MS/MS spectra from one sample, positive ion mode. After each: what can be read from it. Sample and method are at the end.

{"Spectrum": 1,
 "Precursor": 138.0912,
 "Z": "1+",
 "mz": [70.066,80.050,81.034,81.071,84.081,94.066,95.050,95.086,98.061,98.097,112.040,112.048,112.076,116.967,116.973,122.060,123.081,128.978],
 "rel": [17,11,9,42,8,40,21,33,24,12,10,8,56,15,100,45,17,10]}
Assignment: Ion formula C8H12NO+; adduct and structure open. It comes off at 37 s.
Assigned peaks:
- 122.060: C7H8NO+ (loss of CH4)
- 112.076: C6H10NO+ (loss of C2H2)
- 98.061: C5H8NO+ (loss of C3H4)
- 95.086: C7H11+ (loss of HNCO)
- 95.050: C6H7O+ (loss of C2H5N)
- 94.066: C6H8N+ (loss of C2H4O)
- 84.081: C5H10N+ (loss of C3H2O)
- 81.071: C6H9+ (loss of C2H3NO)
- 81.034: C5H5O+ (loss of C3H7N)
- 80.050: C5H6N+ (loss of C3H6O)
- 70.066: C4H8N+ (loss of C4H4O)

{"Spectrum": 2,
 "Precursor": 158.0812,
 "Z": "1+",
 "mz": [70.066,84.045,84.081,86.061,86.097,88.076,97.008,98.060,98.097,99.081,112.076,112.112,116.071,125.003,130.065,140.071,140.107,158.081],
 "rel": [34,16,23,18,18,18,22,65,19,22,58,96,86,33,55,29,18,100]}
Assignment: Ion formula C7H12NO3+; adduct and structure open. It comes off at 40 s.
Structure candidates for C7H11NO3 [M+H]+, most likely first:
- 0.06 Paramethadione, CCC1(C)OC(=O)N(C)C1=O
- 0.04 N-Acetyl-g-hydroxyvaline lactone, CC(=O)NC1C(=O)OCC1C
- 0.03 N-acetylproline, CC(=O)N1CCCC1C(=O)O
- 0.87 not listed
Assigned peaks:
- 158.081: precursor
- 140.071: C7H10NO2+ (loss of H2O)
- 116.071: C5H10NO2+ (loss of C2H2O)
- 112.076: C6H10NO+ (loss of CH2O2)
- 99.081: C6H11O+ (loss of CHNO2)
- 98.060: C5H8NO+ (loss of C2H4O2)
- 88.076: C4H10NO+ (loss of C3H2O2)
- 86.097: C5H12N+ (loss of C2O3)
- 86.061: C4H8NO+ (loss of C3H4O2)
- 84.081: C5H10N+ (loss of C2H2O3)
- 84.045: C4H6NO+ (loss of C3H6O2)
- 70.066: C4H8N+ (loss of C3H4O3)

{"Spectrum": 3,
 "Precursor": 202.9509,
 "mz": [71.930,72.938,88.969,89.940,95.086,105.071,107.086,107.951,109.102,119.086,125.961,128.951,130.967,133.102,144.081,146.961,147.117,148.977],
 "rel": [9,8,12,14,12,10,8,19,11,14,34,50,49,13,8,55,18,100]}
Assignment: Likely iron adduct ion: FeC4H5NO5+. It comes off at 43 s.

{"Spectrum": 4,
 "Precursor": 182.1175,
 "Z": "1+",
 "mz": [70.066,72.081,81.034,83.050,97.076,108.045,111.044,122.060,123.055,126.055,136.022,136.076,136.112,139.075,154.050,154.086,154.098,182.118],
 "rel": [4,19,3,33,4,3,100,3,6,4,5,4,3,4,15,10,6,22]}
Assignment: Ion C10H16NO2+, likely [M+H]+ of C10H15NO2; structure open. It comes off at 43 s.
Structure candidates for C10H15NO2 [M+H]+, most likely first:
- 0.09 5-(1-Pyrrolidinylmethyl)-2-furanmethanol, OCc1ccc(CN2CCCC2)o1
- 0.09 [5-[(but-3-enylamino)methyl]furan-2-yl]methanol, C=CCCNCc1ccc(CO)o1
- 0.82 not listed
Assigned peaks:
- 182.118: precursor
- 154.086: C8H12NO2+ (loss of C2H4)
- 139.075: C8H11O2+ (loss of C2H5N)
- 136.076: C8H10NO+ (loss of C2H6O)
- 111.044: C6H7O2+ (loss of C4H9N)
- 83.050: C5H7O+ (loss of C5H9NO)
- 72.081: C4H10N+ (loss of C6H6O2)

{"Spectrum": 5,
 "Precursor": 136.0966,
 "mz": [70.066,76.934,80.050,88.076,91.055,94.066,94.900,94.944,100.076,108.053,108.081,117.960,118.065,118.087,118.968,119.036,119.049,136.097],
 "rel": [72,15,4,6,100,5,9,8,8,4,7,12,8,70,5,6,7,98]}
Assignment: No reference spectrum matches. No formula scored well. Precursor loses H2O to 118.087. Small ions: 118.087 C5H12NO2+, 88.076 C4H10NO+. It comes off at 45 s.

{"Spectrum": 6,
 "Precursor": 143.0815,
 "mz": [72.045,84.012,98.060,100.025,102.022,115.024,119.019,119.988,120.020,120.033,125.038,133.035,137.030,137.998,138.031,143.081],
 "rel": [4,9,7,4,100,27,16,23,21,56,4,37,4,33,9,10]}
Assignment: Ion C6H11N2O2+, likely [M+H]+ of C6H10N2O2; structure open. Much of the strong signal is not assigned to this ion. It comes off at 48 s.

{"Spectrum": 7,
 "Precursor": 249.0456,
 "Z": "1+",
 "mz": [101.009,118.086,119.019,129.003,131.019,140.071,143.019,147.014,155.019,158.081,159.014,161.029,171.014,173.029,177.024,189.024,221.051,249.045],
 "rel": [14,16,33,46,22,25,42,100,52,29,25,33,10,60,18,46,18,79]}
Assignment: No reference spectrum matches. No formula scored well. Precursor loses CO to 221.051, C2H4O2 to 189.024. It comes off at 71 s.

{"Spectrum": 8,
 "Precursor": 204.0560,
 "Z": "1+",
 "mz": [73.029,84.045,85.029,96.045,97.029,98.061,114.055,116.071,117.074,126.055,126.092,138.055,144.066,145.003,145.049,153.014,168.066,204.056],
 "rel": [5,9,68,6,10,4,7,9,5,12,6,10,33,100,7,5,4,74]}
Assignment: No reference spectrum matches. No formula scored well. Small ions: 144.066 C6H10NO3+, 126.092 C7H12NO+, 126.055 C6H8NO2+, 85.029 C4H5O2+, 84.045 C4H6NO+. It comes off at 71 s.

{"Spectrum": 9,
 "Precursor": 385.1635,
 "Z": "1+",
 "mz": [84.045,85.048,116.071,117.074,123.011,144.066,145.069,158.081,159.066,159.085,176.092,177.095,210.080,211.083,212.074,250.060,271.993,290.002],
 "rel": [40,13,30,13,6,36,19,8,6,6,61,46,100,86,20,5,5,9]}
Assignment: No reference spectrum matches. No formula scored well. Small ions: 159.066 C7H11O4+, 158.081 C7H12NO3+, 144.066 C6H10NO3+, 116.071 C5H10NO2+, 84.045 C4H6NO+. It comes off at 80 s.

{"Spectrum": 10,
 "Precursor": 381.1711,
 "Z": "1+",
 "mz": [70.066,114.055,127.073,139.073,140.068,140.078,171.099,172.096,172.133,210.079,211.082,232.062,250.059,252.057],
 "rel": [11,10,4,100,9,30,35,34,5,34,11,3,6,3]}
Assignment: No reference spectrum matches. No formula scored well. Small ions: 172.133 C9H18NO2+, 114.055 C5H8NO2+. It comes off at 80 s.

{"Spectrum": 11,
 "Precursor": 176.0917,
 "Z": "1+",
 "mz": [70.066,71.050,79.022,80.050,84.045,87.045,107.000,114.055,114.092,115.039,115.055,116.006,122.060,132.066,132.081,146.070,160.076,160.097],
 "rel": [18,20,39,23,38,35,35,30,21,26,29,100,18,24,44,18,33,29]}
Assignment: Ion C7H14NO4+, likely [M+H]+ of C7H13NO4; structure open. Much of the strong signal is not assigned to this ion. It comes off at 84 s.

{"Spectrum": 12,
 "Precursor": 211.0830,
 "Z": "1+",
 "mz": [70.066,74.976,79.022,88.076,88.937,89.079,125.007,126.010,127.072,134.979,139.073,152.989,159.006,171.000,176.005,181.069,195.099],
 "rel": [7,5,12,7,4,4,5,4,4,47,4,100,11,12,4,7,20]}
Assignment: Best ion formula, uncertain: C7H16NO4S+. What was isolated is the M+1 isotope of that ion. It comes off at 87 s.

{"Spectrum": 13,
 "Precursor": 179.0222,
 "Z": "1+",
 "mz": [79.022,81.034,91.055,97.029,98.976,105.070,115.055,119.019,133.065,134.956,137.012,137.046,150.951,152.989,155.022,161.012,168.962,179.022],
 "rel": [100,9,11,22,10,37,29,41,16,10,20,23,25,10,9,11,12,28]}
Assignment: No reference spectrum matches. No formula scored well. Precursor loses H2O to 161.012, C2H2O to 137.012. Small ions: 97.029 C5H5O2+. It comes off at 96 s.

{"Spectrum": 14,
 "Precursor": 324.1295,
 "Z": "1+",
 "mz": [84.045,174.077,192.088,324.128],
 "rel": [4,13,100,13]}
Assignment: Best ion formula, uncertain: C13H18N5O5+. This scan alone may not settle the call. It comes off at 102 s.
Assigned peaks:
- 324.128: precursor
- 192.088: C8H10N5O+ (loss of C5H8O4)
- 84.045: C4H6NO+

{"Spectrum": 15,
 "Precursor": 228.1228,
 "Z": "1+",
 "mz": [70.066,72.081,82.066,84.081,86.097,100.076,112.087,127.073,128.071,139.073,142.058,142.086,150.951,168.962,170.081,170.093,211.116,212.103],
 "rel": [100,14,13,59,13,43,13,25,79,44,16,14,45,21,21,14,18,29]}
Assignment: Ion C11H18NO4+, likely [M+H]+ of C11H17NO4; structure open. It comes off at 103 s.
Assigned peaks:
- 170.081: C8H12NO3+ (loss of C3H6O)
- 142.086: C7H12NO2+ (loss of C4H6O2)
- 128.071: C6H10NO2+ (loss of C5H8O2)
- 100.076: C5H10NO+ (loss of C6H8O3)
- 86.097: C5H12N+ (loss of C6H6O4)
- 84.081: C5H10N+ (loss of C6H8O4)
- 82.066: C5H8N+ (loss of C6H10O4)
- 72.081: C4H10N+ (loss of C7H8O4)
- 70.066: C4H8N+ (loss of C7H10O4)

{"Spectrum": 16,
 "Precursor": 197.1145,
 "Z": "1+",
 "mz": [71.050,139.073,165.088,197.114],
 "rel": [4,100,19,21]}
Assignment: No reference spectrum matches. No formula scored well. Precursor loses CH4O to 165.088. It comes off at 104 s.

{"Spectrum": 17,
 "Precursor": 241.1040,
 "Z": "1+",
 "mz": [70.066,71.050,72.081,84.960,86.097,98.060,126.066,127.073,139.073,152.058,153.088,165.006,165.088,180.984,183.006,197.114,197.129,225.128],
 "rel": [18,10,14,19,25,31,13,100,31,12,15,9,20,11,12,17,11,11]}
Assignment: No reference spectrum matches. Candidate ion formulas, none certain: C8H13N6O3+, score 0.10. Precursor loses CO2 to 197.114. Small ions: 126.066 C5H8N3O+, 71.050 C4H7O+. It comes off at 106 s.

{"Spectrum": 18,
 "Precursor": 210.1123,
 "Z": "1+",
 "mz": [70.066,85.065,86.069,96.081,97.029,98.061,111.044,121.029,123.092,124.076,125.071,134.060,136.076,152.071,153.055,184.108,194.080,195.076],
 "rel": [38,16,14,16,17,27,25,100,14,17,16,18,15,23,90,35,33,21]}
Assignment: Ion C11H16NO3+, likely [M+H]+ of C11H15NO3; structure open. It comes off at 107 s.
Assigned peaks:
- 153.055: C8H9O3+ (loss of C3H7N)
- 152.071: C8H10NO2+ (loss of C3H6O)
- 136.076: C8H10NO+ (loss of C3H6O2)
- 134.060: C8H8NO+ (loss of C3H8O2)
- 124.076: C7H10NO+ (loss of C4H6O2)
- 121.029: C7H5O2+ (loss of C4H11NO)
- 111.044: C6H7O2+ (loss of C5H9NO)
- 98.061: C5H8NO+ (loss of C6H8O2)
- 97.029: C5H5O2+ (loss of C6H11NO)
- 96.081: C6H10N+ (loss of C5H6O3)
- 85.065: C5H9O+ (loss of C6H7NO2)
- 70.066: C4H8N+ (loss of C7H8O3)

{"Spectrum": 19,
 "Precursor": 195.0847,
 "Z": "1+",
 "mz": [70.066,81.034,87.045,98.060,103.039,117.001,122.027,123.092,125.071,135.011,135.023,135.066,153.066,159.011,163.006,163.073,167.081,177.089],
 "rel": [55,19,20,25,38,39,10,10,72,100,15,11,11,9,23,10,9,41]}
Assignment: Best ion formula, uncertain: C10H12NO3+. What was isolated is the M+1 isotope of that ion. It comes off at 111 s.

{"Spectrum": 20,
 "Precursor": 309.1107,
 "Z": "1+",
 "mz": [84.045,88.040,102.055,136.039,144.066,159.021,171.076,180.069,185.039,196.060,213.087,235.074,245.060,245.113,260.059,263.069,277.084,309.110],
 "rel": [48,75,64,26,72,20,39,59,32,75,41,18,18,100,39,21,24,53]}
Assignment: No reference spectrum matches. Candidate ion formulas, none certain: C11H21N2O6S+, score 0.10. Precursor loses CH4O to 277.084, C2H6O to 263.069, C5H7NO3 to 180.069. Small ions: 171.076 C7H11N2O3+, 144.066 C6H10NO3+, 102.055 C4H8NO2+, 88.040 C3H6NO2+, 84.045 C4H6NO+. It comes off at 111 s.

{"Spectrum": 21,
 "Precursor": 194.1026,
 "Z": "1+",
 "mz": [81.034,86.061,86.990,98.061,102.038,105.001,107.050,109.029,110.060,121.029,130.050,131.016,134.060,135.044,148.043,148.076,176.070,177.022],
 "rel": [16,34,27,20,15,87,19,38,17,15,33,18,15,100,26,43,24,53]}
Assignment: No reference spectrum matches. No formula scored well. Small ions: 86.061 C4H8NO+. It comes off at 113 s.

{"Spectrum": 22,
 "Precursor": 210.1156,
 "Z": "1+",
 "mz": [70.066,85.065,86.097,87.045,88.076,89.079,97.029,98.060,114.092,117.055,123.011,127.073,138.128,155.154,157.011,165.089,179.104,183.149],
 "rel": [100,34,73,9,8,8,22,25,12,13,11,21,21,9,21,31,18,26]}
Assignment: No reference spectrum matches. No formula scored well. Small ions: 88.076 C4H10NO+, 86.097 C5H12N+. It comes off at 118 s.

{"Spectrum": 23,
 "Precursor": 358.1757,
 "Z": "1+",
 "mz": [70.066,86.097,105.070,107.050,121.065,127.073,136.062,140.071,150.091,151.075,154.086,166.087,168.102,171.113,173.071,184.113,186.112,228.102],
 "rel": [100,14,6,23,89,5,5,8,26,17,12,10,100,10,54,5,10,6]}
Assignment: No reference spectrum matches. No formula scored well. Small ions: 173.071 C10H9N2O+, 171.113 C8H15N2O2+, 166.087 C9H12NO2+, 154.086 C8H12NO2+, 150.091 C9H12NO+, 140.071 C7H10NO2+, 136.062 C5H6N5+, 121.065 C8H9O+, 107.050 C7H7O+, 105.070 C8H9+, 86.097 C5H12N+. It comes off at 125 s.

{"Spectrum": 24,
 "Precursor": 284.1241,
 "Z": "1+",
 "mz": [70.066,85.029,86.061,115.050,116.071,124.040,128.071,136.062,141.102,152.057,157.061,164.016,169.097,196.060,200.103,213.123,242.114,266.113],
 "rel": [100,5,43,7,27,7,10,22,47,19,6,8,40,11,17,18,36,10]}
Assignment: Ion C12H18N3O5+, likely [M+H]+ of C12H17N3O5; structure open. It comes off at 128 s.
Assigned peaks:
- 242.114: C10H16N3O4+ (loss of C2H2O)
- 213.123: C10H17N2O3+ (loss of C2HNO2)
- 200.103: C8H14N3O3+ (loss of C4H4O2)
- 196.060: C9H10NO4+ (loss of C3H8N2O)
- 169.097: C8H13N2O2+ (loss of C4H5NO3)
- 157.061: C6H9N2O3+ (loss of C6H9NO2)
- 141.102: C7H13N2O+ (loss of C5H5NO4)
- 128.071: C6H10NO2+ (loss of C6H8N2O3)
- 124.040: C6H6NO2+ (loss of C6H12N2O3)
- 116.071: C5H10NO2+ (loss of C7H8N2O3)
- 115.050: C4H7N2O2+ (loss of C8H11NO3)
- 86.061: C4H8NO+ (loss of C8H10N2O4)
- 85.029: C4H5O2+ (loss of C8H13N3O3)
- 70.066: C4H8N+

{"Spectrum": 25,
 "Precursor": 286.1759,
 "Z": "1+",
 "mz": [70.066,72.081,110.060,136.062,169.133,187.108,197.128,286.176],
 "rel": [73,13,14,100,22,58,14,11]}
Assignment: Ion C13H24N3O4+, likely [M+H]+ of C13H23N3O4; structure open. It comes off at 130 s.
Structure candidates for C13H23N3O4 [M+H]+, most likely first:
- 0.46 Val-Pro-Ala, CC(NC(=O)C1CCCN1C(=O)C(N)C(C)C)C(=O)O
- 0.54 not listed
Assigned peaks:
- 286.176: precursor
- 197.128: C10H17N2O2+ (loss of C3H7NO2)
- 187.108: C8H15N2O3+ (loss of C5H9NO)
- 169.133: C9H17N2O+ (loss of C4H7NO3)
- 110.060: C6H8NO+ (loss of C7H16N2O3)
- 72.081: C4H10N+
- 70.066: C4H8N+

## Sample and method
MS platform: Q Exactive
Run type: medium control
Extract: methanol
Dataset: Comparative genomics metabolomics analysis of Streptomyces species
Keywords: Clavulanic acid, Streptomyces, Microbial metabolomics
